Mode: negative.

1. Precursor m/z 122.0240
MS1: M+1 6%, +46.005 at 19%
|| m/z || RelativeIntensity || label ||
|| 78.034 || 27 || C5H4N- loss of CO2 ||
|| 94.029 || 42 || C5H4NO- loss of CO ||
|| 105.517 || 2 ||  ||
|| 122.023 || 100 || precursor ||
Best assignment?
Ion C6H4NO2-, likely [M-H]- of C6H5NO2; structure open. Retention time: 43 s. CE 40.
Possible structures for C6H5NO2 [M-H]- (probability): Isonicotinic acid, O=C(O)c1ccncc1 0.30 | nicotinic acid, O=C(O)c1cccnc1 0.16 | Picolinic acid, O=C(O)c1ccccn1 0.13 | 1,4-dihydrofuro[3,4-b]pyrrol-6-one, O=C1OCc2cc[nH]c21 0.04 | 2-hydroxy-4-iminocyclohexa-2,5-dien-1-one, N=C1C=CC(=O)C(O)=C1 0.04 | other 0.33

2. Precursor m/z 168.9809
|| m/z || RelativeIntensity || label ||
|| 71.013 || 70 || C3H3O2- loss of H2O4S ||
|| 78.958 || 3 ||  ||
|| 80.964 || 22 || HO3S- loss of C3H4O3 ||
|| 82.029 || 3 ||  ||
|| 150.970 || 62 || C3H3O5S- loss of H2O ||
|| 168.981 || 100 || precursor ||
Annotation?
[M-H]- of C3H6O6S, probably 3-sulfolactic acid, O=C(O)C(O)CS(=O)(=O)O. Retention time: 45 s. CE 40.
Possible structures for C3H6O6S [M-H]- (probability): 3-sulfolactic acid, O=C(O)C(O)CS(=O)(=O)O 0.77 | other 0.23

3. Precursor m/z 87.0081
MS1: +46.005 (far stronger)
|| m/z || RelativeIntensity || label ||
|| 59.013 || 5 || C2H3O2- loss of CO ||
|| 71.283 || 4 ||  ||
|| 72.991 || 5 || C2HO3- loss of CH2 ||
|| 87.008 || 100 || precursor ||
Best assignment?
Ion formula probably C3H3O3-. Another ion of the same compound would help confirm this. Retention time: 46 s. CE 40.

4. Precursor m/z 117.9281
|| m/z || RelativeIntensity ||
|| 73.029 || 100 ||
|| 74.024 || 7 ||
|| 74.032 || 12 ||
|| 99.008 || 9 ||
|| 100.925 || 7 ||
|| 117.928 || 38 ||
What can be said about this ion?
Not annotated. The spectrum may be mixed. Retention time: 46 s. CE 40.

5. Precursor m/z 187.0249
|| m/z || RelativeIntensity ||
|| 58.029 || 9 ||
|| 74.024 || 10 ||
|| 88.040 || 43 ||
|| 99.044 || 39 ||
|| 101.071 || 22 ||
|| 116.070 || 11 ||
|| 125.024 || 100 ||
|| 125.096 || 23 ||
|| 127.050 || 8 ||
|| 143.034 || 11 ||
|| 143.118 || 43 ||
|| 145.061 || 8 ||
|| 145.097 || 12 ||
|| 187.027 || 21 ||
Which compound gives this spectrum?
Ion C7H7O6-, likely [M-H]- of C7H8O6; structure open. The spectrum may be mixed. Retention time: 46 s. CE 40.

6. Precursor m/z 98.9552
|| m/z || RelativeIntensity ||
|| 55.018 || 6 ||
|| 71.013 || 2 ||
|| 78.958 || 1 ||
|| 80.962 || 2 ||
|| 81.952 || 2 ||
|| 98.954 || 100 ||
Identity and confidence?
Unassigned. The spectrum may be mixed. Retention time: 48 s. CE 40.

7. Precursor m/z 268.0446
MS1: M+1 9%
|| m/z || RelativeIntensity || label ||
|| 73.029 || 33 || C3H5O2- ||
|| 99.008 || 4 || C4H3O3- ||
|| 116.928 || 19 ||  ||
|| 117.018 || 100 || C4H5O4- ||
|| 128.034 || 6 || C5H6NO3- ||
|| 268.047 || 9 ||  ||
Identity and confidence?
Ion formula probably C9H11NNaO7-. Another ion of the same compound would help confirm this. Retention time: 51 s. CE 40.

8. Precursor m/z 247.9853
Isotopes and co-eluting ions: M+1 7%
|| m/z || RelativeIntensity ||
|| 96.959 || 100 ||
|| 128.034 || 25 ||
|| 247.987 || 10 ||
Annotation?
Reads as inorganic or metal-containing ion. Retention time: 53 s. CE 40.
